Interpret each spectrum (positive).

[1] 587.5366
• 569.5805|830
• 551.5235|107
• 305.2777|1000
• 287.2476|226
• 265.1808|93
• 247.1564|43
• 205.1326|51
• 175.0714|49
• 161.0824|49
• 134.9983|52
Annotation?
Tentative composition C39H71O3+. A better scan would help confirm this. Much of the strong signal is not assigned to this ion. Retention 58.0 min.

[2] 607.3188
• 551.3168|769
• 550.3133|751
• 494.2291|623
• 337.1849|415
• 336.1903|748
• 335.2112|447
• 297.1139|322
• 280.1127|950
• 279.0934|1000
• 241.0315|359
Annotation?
Tentative composition C33H51O6P2+. The selected precursor is its M+2 isotope peak. Retention 58.1 min.

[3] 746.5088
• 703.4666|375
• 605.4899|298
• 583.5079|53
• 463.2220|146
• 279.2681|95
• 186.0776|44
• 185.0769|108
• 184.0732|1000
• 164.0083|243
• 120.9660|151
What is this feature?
Tentative composition C41H74NNaO7P+. Likely class: Glycerophospholipids. Confidence 0.72. Retention 55.4 min.
Assigned peaks: 164.0083 C2H8NNaO4P+; 279.2681 C19H35O+; 463.2220 C23H37NaO6P+; 703.4666 C39H69NaO7P+ (loss of C2H5N)

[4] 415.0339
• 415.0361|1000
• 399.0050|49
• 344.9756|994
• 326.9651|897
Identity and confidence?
Likely inorganic or metal-containing ion. Confidence 0.80. Retention 55.6 min.

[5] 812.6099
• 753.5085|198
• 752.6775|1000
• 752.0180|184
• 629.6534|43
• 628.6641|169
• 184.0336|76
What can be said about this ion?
Tentative composition C46H87NO8P+. A better scan would help confirm this. Much of the strong signal is not assigned to this ion. Retention 58.3 min.

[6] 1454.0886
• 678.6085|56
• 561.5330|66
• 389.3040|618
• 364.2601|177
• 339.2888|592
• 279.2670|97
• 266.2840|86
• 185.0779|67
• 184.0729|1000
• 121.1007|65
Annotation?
Small ions: 121.1007 C9H13+. Retention 57.7 min.

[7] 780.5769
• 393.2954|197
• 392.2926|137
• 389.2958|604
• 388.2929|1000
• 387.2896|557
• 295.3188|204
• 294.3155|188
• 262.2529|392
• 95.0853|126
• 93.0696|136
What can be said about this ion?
Tentative composition C45H81NO7P+. The selected precursor is its M+2 isotope peak. Confidence 0.81. Retention 58.4 min.

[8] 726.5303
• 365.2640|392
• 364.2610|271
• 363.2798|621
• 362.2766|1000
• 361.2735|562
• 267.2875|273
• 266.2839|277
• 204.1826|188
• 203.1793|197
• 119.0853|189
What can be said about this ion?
Tentative composition C41H75NO7P+. Likely class: Glycerophospholipids. The selected precursor is its M+2 isotope peak. Confidence 0.87. Retention 55.2 min.

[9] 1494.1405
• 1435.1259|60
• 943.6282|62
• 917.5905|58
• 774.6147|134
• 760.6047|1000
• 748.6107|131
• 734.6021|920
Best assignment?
Tentative composition C80H164N2NaO16P2+. Another ion of the same compound would help confirm this. Much of the strong signal is not assigned to this ion. Retention 55.0 min.

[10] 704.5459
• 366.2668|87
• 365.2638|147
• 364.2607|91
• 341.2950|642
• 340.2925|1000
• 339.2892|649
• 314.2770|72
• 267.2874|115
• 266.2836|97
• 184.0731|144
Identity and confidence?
Tentative composition C39H77NO7P+. The selected precursor is its M+2 isotope peak. Confidence 0.65. Retention 57.6 min.

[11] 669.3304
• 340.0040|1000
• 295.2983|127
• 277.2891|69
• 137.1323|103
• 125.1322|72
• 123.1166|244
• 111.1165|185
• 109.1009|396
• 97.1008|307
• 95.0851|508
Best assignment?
Small ions: 137.1323 C10H17+, 125.1322 C9H17+, 123.1166 C9H15+, 111.1165 C8H15+, 109.1009 C8H13+, 97.1008 C7H13+, 95.0851 C7H11+. Retention 56.5 min.

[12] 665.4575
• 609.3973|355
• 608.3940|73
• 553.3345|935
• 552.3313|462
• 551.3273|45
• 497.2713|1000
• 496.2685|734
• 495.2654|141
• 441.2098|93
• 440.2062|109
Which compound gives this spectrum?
Tentative composition C42H64O4P+. The selected precursor is its M+2 isotope peak. Retention 58.7 min.

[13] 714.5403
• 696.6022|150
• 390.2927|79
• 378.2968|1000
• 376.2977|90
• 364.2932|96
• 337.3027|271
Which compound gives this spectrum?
The ion is C40H77NO7P+. A better scan would help confirm this. Retention 57.2 min.

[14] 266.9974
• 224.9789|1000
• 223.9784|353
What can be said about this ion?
Likely inorganic or metal-containing ion. A better scan would help confirm this. Confidence 0.78. Retention 55.7 min.

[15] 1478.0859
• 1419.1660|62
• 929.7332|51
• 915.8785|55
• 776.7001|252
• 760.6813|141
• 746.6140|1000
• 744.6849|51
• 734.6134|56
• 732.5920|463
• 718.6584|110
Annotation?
Tentative composition C82H156N2NaO14P2+. Another ion of the same compound would help confirm this. Much of the strong signal is not assigned to this ion. Retention 57.6 min.

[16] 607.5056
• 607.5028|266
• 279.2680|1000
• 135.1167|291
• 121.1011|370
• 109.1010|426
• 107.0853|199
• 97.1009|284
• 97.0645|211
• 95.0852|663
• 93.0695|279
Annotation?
Tentative composition C41H67O3+. Retention 54.6 min.
Assigned peaks: 93.0695 C7H9+; 95.0852 C7H11+; 97.0645 C6H9O+; 97.1009 C7H13+; 107.0853 C8H11+; 109.1010 C8H13+; 121.1011 C9H13+; 135.1167 C10H15+; 279.2680 C19H35O+; 607.5028 C41H67O3+ precursor

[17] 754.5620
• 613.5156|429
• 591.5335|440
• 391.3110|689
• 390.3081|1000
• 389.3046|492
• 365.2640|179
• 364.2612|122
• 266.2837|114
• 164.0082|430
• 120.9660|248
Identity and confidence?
No confident match or formula. Retention 57.4 min.

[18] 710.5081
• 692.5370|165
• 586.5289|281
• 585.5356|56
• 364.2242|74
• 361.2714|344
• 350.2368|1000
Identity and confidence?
The ion is C40H73NO7P+. Likely class: Glycerophospholipids. A better scan would help confirm this. Confidence 0.97. Retention 53.8 min.
Assigned peaks: 364.2242 C17H35NO5P+

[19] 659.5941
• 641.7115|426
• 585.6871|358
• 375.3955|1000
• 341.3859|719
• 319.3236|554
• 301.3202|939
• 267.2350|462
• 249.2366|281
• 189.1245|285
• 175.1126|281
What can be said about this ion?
The ion is C43H79O4+. A better scan would help confirm this. Retention 56.4 min.

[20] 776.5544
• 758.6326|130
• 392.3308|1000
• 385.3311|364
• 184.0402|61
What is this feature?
The ion is C45H79NO7P+. Likely class: Glycerophospholipids. A better scan would help confirm this. Confidence 0.98. Retention 57.9 min.
Assigned peaks: 385.3311 C23H45O4+; 392.3308 C28H42N+

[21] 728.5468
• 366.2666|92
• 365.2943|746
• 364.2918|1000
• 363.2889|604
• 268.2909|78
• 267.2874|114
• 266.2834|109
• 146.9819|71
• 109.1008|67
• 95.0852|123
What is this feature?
Small ions: 109.1008 C8H13+, 95.0852 C7H11+. Retention 56.5 min.

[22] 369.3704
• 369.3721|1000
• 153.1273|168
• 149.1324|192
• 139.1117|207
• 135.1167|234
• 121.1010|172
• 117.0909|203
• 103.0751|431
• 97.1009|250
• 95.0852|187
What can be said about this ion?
[M+H]+ of C24H48O2; a weak lead is Methyl tricosanoate, CCCCCCCCCCCCCCCCCCCCCCC(=O)OC or something close to it. Likely class: Fatty Acyls. Confidence 0.52. Retention 58.0 min.
Assigned peaks: 95.0852 C7H11+; 97.1009 C7H13+; 103.0751 C5H11O2+; 117.0909 C6H13O2+; 121.1010 C9H13+; 135.1167 C10H15+; 139.1117 C9H15O+; 149.1324 C11H17+; 153.1273 C10H17O+; 369.3721 C24H49O2+ precursor
Ranked candidates for C24H48O2 [M+H]+: Methyl tricosanoate, CCCCCCCCCCCCCCCCCCCCCCC(=O)OC, p=0.40; Ethyl docosanoate, CCCCCCCCCCCCCCCCCCCCCC(=O)OCC, p=0.05; not listed, p=0.55

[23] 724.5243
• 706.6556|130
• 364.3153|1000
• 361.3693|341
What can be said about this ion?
Tentative composition C41H75NO7P+. A better scan would help confirm this. Retention 55.9 min.

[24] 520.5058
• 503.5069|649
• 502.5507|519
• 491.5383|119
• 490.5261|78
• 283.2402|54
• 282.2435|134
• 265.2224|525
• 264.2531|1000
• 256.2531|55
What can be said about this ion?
The ion is C34H66NO2+. A better scan would help confirm this. Much of the strong signal is not assigned to this ion. Retention 55.9 min.

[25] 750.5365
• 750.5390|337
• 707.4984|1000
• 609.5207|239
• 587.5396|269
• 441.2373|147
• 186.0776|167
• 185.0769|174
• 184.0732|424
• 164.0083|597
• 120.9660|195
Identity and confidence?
Tentative composition C41H78NNaO7P+. A better scan would help confirm this. Confidence 0.68. Retention 57.9 min.
Assigned peaks: 164.0083 C2H8NNaO4P+; 441.2373 C21H39NaO6P+; 587.5396 C39H71O3+; 609.5207 C39H70NaO3+; 707.4984 C39H73NaO7P+ (loss of C2H5N); 750.5390 C41H78NNaO7P+ precursor

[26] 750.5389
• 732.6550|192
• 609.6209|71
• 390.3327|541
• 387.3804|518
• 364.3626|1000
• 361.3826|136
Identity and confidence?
Tentative composition C43H77NO7P+. A better scan would help confirm this. Retention 55.6 min.

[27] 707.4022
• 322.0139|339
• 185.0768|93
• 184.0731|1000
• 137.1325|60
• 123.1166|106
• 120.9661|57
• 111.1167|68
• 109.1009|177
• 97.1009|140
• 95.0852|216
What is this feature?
Small ions: 137.1325 C10H17+, 123.1166 C9H15+, 111.1167 C8H15+, 109.1009 C8H13+, 97.1009 C7H13+, 95.0852 C7H11+. Retention 58.4 min.

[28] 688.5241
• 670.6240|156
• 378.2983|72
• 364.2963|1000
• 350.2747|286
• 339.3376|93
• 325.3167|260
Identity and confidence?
C38H75NO7P+; most likely C38H74NO7P as [M+H]+. No structure assigned. Likely class: Glycerophospholipids. A better scan would help confirm this. Confidence 0.93. Retention 56.3 min.
Assigned peaks: 364.2963 C19H43NO3P+

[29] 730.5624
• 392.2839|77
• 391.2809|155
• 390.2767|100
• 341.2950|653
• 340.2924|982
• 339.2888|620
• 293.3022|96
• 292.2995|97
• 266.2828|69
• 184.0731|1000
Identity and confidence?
Tentative composition C41H79NO7P+. The selected precursor is its M+2 isotope peak. Retention 57.9 min.

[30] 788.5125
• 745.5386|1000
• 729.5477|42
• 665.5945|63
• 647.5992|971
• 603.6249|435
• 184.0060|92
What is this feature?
Tentative composition C43H76NNaO8P+. A better scan would help confirm this. Much of the strong signal is not assigned to this ion. Retention 54.0 min.

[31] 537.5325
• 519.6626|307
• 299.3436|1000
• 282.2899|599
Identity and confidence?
The ion is C34H69N2O2+. A better scan would help confirm this. Retention 57.3 min.

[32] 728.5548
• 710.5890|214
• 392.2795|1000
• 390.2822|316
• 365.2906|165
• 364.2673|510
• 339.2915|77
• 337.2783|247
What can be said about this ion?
Tentative composition C41H79NO7P+. A better scan would help confirm this. Retention 58.8 min.

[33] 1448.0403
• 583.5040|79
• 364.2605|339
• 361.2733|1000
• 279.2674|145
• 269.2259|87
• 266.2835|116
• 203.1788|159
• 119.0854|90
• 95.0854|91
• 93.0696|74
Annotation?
A weak lead: PE O-36:5, C41H74NO7P, [2M+H]+. Another ion of the same compound would help confirm this. Confidence 0.52. Retention 55.3 min.
Assigned peaks: 93.0696 C7H9+; 95.0854 C7H11+; 119.0854 C9H11+; 203.1788 C15H23+; 266.2835 C18H36N+; 279.2674 C19H35O+; 361.2733 C23H37O3+; 364.2605 C18H39NO4P+

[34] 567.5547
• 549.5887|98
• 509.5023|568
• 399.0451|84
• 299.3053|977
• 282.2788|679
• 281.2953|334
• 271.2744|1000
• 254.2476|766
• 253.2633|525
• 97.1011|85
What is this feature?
Likely inorganic or metal-containing ion. A better scan would help confirm this. Confidence 0.78. Retention 54.2 min.

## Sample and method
Source: Homo sapiens
Instrument: LTQ Orbitrap Velos
Preparation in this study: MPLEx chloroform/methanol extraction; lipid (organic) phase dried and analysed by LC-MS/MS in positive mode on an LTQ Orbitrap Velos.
Run details: treatment: icMERS-CoV infection; method: lipidomics, positive mode; material: Calu-3 2B4 cells; time: 7 hours
Project: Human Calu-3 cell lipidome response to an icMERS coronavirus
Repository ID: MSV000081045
